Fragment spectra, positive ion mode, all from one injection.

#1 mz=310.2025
70.0654;6 (C4H8N+)
88.0758;65 (C4H10NO+)
95.0488;5 (C6H7O+)
110.0714;23
125.0237;6 (C6H5O3+ (C11H23NO lost))
156.0769;10
223.1333;100 (C13H19O3+ (C4H9NO lost))
224.1373;15
310.2030;51 (precursor)
What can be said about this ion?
Tentative composition C17H28NO4+. The call may need more than this one scan. Confidence 0.58. tR 6.4 min.

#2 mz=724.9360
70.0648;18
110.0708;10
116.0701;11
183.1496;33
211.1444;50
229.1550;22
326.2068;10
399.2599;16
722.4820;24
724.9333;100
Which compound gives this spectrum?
Small ions: 116.0701 C5H10NO2+, 70.0648 C4H8N+. tR 6.4 min.

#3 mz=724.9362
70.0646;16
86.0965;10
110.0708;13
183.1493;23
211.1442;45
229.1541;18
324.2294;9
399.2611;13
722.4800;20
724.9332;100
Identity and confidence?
Small ions: 86.0965 C5H12N+, 70.0646 C4H8N+. tR 6.4 min.

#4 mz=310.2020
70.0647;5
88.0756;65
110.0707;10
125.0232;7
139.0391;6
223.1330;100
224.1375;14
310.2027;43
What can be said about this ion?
Candidate ion formulas, none certain: C17H28NO4+ (79% of fragment height). The first would be C17H27NO4 as [M+H]+. Assuming C17H28NO4+: main product ions: 223.1330 C13H19O3+, 139.0391 C7H7O3+, 125.0232 C6H5O3+, 88.0756 C4H10NO+, 70.0647 C4H8N+. tR 6.5 min.

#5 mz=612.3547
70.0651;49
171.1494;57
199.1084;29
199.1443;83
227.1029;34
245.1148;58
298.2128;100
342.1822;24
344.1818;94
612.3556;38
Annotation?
Small ions: 70.0651 C4H8N+. tR 6.5 min.

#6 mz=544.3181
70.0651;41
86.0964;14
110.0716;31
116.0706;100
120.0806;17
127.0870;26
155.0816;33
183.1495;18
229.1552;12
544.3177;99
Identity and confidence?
Small ions: 127.0870 C6H11N2O+, 116.0706 C5H10NO2+, 86.0964 C5H12N+, 70.0651 C4H8N+. tR 6.5 min.

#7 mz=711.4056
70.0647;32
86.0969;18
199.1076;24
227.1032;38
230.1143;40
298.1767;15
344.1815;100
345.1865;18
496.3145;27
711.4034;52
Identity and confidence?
Small ions: 86.0969 C5H12N+, 70.0647 C4H8N+. tR 6.5 min.

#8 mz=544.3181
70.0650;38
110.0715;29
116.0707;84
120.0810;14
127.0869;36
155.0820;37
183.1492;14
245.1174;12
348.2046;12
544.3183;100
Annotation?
Small ions: 116.0707 C5H10NO2+, 70.0650 C4H8N+. tR 6.5 min.

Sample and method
Source: Burkholderia
Instrument: impact
Extract: solid-phase extraction
Time: 48 h
Medium: LB
Strain: Burkholderia multivorans ATCC 17616
Project: Burkholderia trimethoprim LB
Accession: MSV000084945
